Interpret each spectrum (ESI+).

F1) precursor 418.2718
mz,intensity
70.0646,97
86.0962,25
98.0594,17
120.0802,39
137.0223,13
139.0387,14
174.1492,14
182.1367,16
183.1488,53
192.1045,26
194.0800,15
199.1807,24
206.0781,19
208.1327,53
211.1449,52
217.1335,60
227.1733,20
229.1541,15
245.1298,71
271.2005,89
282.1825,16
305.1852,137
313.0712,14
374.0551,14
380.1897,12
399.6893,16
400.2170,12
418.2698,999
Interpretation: Best ion formula, uncertain: C23H36N3O4+. Confidence 0.60. Observed at 283 s.

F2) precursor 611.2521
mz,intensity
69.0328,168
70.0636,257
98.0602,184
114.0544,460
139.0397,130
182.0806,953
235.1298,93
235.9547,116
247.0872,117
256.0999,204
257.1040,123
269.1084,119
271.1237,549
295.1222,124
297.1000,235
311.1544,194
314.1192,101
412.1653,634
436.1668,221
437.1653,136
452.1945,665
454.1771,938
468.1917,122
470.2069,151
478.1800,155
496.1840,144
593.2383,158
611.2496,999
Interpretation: Losses from the precursor: H2O to 593.2383. Fragments with one fitting formula: 114.0544 C5H8NO2+. Observed at 284 s.

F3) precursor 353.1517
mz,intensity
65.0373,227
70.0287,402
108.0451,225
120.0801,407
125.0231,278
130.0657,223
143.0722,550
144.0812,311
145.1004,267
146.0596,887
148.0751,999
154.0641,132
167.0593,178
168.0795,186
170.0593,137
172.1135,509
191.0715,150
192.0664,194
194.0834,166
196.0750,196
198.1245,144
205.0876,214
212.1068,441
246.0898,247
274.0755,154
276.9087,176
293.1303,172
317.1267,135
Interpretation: Likely formula C20H20N2O4 ([M+H]+, ion C20H21N2O4+). This scan alone may not settle the call. Confidence 0.85. Observed at 291 s.

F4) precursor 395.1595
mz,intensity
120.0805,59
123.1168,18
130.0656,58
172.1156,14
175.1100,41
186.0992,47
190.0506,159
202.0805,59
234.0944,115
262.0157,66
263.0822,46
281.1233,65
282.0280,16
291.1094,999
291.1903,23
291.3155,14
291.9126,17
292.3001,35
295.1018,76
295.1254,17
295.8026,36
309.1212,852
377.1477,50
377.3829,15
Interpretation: Ranked ion formulas (unconfirmed): C20H22F3N2O3+, score 0.22. Fragments with one fitting formula: 130.0656 C9H8N+, 120.0805 C8H10N+. Observed at 293 s.

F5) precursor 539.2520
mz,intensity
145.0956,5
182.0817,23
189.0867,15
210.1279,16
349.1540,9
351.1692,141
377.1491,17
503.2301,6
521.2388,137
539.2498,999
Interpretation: Ranked ion formulas (unconfirmed): C28H35N4O7+, score 0.17. Losses from the precursor: H2O to 521.2388. Observed at 296 s.

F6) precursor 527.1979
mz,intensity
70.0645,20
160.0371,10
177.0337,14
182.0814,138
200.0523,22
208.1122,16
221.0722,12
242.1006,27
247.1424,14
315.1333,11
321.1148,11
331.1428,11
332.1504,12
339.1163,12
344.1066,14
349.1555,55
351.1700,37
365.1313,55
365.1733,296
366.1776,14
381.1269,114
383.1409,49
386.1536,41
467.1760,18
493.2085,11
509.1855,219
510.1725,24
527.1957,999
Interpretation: Ranked ion formulas (unconfirmed): C26H31N4O6S+, score 0.20; C22H31N4O11+, score 0.14. Fragments with one fitting formula: 70.0645 C4H8N+. Observed at 296 s.

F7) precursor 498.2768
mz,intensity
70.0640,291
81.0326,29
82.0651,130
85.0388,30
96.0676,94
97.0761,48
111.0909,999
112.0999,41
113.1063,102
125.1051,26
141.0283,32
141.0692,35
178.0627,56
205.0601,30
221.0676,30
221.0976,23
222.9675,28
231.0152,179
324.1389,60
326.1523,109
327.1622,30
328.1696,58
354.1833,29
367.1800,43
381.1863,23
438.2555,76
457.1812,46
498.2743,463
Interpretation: Fragments with one fitting formula: 113.1063 C6H13N2+, 111.0909 C6H11N2+, 82.0651 C5H8N+, 70.0640 C4H8N+. Observed at 297 s.

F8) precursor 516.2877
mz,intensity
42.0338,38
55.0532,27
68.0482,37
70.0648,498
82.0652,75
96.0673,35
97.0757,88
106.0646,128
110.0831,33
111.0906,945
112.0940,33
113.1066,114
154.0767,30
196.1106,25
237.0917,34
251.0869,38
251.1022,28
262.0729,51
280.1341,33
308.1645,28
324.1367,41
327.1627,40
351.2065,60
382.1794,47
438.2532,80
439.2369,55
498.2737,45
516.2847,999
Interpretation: Ranked ion formulas (unconfirmed): C31H38N3O4+, score 0.15. Fragments with one fitting formula: 113.1066 C6H13N2+, 106.0646 C7H8N+, 97.0757 C5H9N2+, 82.0652 C5H8N+, 70.0648 C4H8N+. Observed at 297 s.

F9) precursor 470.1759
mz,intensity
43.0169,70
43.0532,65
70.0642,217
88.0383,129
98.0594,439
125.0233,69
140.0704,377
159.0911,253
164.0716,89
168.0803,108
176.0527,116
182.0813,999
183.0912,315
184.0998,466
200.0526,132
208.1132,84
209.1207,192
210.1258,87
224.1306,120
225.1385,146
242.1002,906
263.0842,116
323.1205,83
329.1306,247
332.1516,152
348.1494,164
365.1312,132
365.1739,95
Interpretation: Ranked ion formulas (unconfirmed): C15H28N5O12+, score 0.20. Fragments with one fitting formula: 159.0911 C10H11N2+, 88.0383 C3H6NO2+, 70.0642 C4H8N+, 43.0532 C3H7+, 43.0169 C2H3O+. Observed at 310 s.

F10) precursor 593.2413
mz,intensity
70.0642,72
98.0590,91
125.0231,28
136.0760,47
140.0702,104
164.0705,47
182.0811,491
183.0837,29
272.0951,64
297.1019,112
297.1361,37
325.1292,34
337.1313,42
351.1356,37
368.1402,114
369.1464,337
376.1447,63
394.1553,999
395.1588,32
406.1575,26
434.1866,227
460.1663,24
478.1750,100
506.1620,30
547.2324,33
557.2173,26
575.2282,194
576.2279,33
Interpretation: Ranked ion formulas (unconfirmed): C34H33N4O6+, score 0.11. Losses from the precursor: H2O to 575.2282. Fragments with one fitting formula: 70.0642 C4H8N+. Observed at 340 s.

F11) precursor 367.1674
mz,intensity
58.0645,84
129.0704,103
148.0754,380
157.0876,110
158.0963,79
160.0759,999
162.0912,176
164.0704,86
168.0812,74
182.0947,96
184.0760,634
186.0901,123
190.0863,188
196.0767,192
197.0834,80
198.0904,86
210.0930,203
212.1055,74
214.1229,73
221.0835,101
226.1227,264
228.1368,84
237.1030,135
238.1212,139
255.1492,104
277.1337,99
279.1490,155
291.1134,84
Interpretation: Ranked ion formulas (unconfirmed): C21H23N2O4+, score 0.69. Top candidate: [M+H]+ of C21H22N2O4. If C21H23N2O4+: fragments: 184.0760 C12H10NO+, 160.0759 C10H10NO+, 148.0754 C9H10NO+. Losses from the precursor: C5H7NO3 to 238.1212. Observed at 346 s.

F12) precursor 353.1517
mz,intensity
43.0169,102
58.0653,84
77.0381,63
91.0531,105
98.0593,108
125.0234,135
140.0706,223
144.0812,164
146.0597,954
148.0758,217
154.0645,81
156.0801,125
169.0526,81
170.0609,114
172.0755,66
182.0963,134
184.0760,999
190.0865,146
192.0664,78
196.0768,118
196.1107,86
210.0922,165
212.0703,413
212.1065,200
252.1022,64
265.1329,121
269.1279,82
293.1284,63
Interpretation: Ranked ion formulas (unconfirmed): C20H21N2O4+, score 0.51. Top candidate: [M+H]+ of C20H20N2O4. Fragments with one fitting formula: 156.0801 C11H10N+, 144.0812 C10H10N+, 125.0234 C6H5O3+, 58.0653 C3H8N+, 43.0169 C2H3O+. Observed at 362 s.

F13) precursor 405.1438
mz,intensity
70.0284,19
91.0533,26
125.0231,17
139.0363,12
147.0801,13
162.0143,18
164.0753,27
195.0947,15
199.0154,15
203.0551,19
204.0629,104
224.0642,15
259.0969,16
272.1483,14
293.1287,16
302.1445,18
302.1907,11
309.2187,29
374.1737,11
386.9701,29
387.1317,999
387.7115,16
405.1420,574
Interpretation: Likely formula C21H22N2O5 ([M+Na]+, ion C21H22N2NaO5+). Confidence 0.73. Observed at 364 s.

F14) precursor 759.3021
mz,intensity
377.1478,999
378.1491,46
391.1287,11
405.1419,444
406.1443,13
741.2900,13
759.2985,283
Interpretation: Ranked ion formulas (unconfirmed): C40H48NaO13+, score 0.42; C37H47N2O15+, score 0.17. Observed at 366 s.

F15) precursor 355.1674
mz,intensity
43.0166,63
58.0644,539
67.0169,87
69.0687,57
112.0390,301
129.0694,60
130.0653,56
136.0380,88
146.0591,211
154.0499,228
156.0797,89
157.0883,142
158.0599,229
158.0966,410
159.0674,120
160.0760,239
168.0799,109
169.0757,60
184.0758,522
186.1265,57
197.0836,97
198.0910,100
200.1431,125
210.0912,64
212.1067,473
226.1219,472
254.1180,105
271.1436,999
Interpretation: Ranked ion formulas (unconfirmed): C20H23N2O4+, score 0.68. Top candidate: [M+H]+ of C20H22N2O4. If C20H23N2O4+: assigned ions: 271.1436 C16H19N2O2+, 226.1219 C15H16NO+, 212.1067 C14H14NO+, 184.0758 C12H10NO+, 158.0966 C11H12N+, 58.0644 C3H8N+. Losses from the precursor: C5H7NO3 to 226.1219. Observed at 368 s.

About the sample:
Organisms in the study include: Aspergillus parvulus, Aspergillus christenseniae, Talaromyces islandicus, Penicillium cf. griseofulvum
Acquired on: 6545 Q-TOF LC/MS
Study: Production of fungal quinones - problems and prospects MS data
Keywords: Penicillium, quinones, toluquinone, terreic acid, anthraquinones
